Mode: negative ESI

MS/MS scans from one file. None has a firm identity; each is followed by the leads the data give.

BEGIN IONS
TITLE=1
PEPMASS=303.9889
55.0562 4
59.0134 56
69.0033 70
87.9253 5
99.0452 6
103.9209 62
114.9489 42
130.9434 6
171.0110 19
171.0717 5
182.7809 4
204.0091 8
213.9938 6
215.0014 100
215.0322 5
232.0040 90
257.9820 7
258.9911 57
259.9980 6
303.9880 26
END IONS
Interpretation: No formula scored well. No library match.

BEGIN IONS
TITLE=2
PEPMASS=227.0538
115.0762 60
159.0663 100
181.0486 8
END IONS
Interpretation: No formula scored well. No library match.

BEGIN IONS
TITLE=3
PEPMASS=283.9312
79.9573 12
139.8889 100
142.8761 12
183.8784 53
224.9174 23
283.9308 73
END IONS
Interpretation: Reads as inorganic or metal-containing ion.

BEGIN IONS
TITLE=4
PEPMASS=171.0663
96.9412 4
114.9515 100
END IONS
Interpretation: The ion is C8H11O4-. Much of the strong signal is not assigned to this ion.

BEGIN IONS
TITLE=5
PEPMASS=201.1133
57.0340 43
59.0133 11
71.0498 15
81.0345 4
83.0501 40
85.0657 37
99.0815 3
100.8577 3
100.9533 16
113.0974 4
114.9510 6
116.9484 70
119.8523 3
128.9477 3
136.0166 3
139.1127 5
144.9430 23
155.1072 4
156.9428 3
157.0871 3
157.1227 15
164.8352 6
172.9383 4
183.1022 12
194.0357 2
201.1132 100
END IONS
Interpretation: The ion is C10H17O4-.
Fragment ions: 57.0340 = C3H5O- (loss of C7H12O3); 59.0133 = C2H3O2- (loss of C8H14O2); 71.0498 = C4H7O- (loss of C6H10O3); 81.0345 = C5H5O- (loss of C5H12O3); 83.0501 = C5H7O- (loss of C5H10O3); 85.0657 = C5H9O- (loss of C5H8O3); 99.0815 = C6H11O- (loss of C4H6O3); 113.0974 = C7H13O- (loss of C3H4O3); 139.1127 = C9H15O- (loss of CH2O3); 155.1072 = C9H15O2- (loss of CH2O2); 157.0871 = C8H13O3- (loss of C2H4O); 157.1227 = C9H17O2- (loss of CO2); 183.1022 = C10H15O3- (loss of H2O); 201.1132 = C10H17O4- precursor

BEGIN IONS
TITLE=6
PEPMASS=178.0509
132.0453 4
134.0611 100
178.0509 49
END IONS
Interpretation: [M-H]- of C9H9NO3; best candidate, uncertain: Hippuric acid, O=C(O)CNC(=O)c1ccccc1.
Fragment ions: 134.0611 = C8H8NO- (loss of CO2); 178.0509 = C9H8NO3- precursor
Possible structures for C9H9NO3 [M-H]- (probability): Hippuric acid, O=C(O)CNC(=O)c1ccccc1, p=69%; something else, p=31%

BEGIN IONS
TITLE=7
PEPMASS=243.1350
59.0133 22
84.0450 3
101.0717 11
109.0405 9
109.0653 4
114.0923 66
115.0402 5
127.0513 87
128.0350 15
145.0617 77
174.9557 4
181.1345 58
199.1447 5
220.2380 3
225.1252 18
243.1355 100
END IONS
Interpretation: Tentatively isocaproylglutamine, CC(C)CCC(=O)NC(CCC(N)=O)C(=O)O or a related isomer (C11H20N2O4, [M-H]-).
Fragment ions: 59.0133 = C2H3O2- (loss of C9H16N2O2); 101.0717 = C4H9N2O- (loss of C7H10O3); 109.0405 = C5H5N2O- (loss of C6H14O3); 109.0653 = C7H9O- (loss of C4H10N2O3); 114.0923 = C6H12NO- (loss of C5H7NO3); 115.0402 = C5H7O3- (loss of C6H12N2O); 127.0513 = C5H7N2O2- (loss of C6H12O2); 128.0350 = C5H6NO3- (loss of C6H13NO); 145.0617 = C5H9N2O3- (loss of C6H10O); 181.1345 = C10H17N2O- (loss of CH2O3); 199.1447 = C10H19N2O2- (loss of CO2); 225.1252 = C11H17N2O3- (loss of H2O); 243.1355 = C11H19N2O4- precursor
Possible structures for C11H20N2O4 [M-H]- (probability): hexanoylglutamine, CCCCCC(=O)NC(CCC(N)=O)C(=O)O, p=30%; isocaproylglutamine, CC(C)CCC(=O)NC(CCC(N)=O)C(=O)O, p=27%; something else, p=43%

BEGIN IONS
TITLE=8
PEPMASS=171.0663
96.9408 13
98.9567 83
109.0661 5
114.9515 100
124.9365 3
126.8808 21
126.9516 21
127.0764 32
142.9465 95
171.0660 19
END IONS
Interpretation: C8H11O4-; most likely C8H12O4 as [M-H]-. No structure assigned. Much of the strong signal is not assigned to this ion.

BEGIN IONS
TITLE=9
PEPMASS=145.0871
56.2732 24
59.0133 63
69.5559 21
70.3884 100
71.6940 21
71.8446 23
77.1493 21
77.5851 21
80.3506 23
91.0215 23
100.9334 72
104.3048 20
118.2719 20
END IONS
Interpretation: The ion is C7H13O3-. Much of the strong signal is not assigned to this ion.

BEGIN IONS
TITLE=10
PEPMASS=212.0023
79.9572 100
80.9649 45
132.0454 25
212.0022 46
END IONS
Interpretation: [M-H]- of C8H7NO4S; best candidate, uncertain: Indoxyl sulfate, O=S(=O)(O)Oc1c[nH]c2ccccc12. Class: Organic sulfuric acids and derivatives.
Fragment ions: 80.9649 = HO3S- (loss of C8H5NO); 132.0454 = C8H6NO- (loss of SO3); 212.0022 = C8H6NO4S- precursor
Possible structures for C8H7NO4S [M-H]- (probability): Indoxyl sulfate, O=S(=O)(O)Oc1c[nH]c2ccccc12, p=64%; O=S(=O)(O)Oc1ccc2[nH]ccc2c1 (in silico), p=3%; something else, p=33%

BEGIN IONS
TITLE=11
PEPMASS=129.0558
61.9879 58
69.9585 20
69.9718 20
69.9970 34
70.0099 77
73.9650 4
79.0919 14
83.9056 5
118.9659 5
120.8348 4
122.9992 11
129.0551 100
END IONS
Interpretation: Ion formula probably C6H9O3-. Much of the strong signal is not assigned to this ion.

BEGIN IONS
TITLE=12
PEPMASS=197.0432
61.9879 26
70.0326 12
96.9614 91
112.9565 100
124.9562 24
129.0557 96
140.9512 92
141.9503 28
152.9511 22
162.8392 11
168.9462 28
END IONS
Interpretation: Reads as inorganic or metal-containing ion.

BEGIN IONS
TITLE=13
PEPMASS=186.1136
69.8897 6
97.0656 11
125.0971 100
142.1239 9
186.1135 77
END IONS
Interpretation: [M-H]- of C9H17NO3; best candidate, uncertain: 9-amino-9-oxononanoic acid, NC(=O)CCCCCCCC(=O)O.
Fragment ions: 97.0656 = C6H9O- (loss of C3H7NO2); 125.0971 = C8H13O- (loss of CH3NO2); 142.1239 = C8H16NO- (loss of CO2); 186.1135 = C9H16NO3- precursor
Possible structures for C9H17NO3 [M-H]- (probability): 9-amino-9-oxononanoic acid, NC(=O)CCCCCCCC(=O)O, p=61%; 8-amino-2-methyl-8-oxooctanoic acid, CC(CCCCCC(N)=O)C(=O)O, p=4%; something else, p=35%

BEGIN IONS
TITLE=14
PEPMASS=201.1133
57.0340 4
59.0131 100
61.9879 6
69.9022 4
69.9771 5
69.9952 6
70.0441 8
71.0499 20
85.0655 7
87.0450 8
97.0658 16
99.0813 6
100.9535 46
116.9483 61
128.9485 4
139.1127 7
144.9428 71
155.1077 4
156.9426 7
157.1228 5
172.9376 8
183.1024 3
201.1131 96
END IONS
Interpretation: Ion formula probably C10H17O4-. The call may need more than this one scan.

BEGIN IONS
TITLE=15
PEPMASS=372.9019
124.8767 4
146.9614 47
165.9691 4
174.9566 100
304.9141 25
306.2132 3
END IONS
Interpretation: Reads as inorganic or metal-containing ion.

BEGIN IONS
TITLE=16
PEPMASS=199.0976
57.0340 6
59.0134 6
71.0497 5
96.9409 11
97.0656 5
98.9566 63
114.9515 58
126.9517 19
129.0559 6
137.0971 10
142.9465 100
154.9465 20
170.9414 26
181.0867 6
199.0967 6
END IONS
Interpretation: Ion formula probably C10H15O4-. Much of the strong signal is not assigned to this ion.

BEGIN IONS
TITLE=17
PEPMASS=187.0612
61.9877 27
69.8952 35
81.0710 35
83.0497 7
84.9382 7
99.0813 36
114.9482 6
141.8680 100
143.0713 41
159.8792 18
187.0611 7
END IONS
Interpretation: The ion is C8H11O5-. Much of the strong signal is not assigned to this ion.

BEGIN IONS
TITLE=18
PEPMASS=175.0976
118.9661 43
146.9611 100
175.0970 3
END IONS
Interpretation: Reads as inorganic or metal-containing ion.

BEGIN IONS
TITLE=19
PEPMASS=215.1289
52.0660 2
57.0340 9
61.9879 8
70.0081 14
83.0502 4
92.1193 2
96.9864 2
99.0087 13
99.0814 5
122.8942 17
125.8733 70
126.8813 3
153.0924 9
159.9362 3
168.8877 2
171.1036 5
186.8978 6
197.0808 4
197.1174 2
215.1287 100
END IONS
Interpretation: Ion formula probably C11H19O4-.
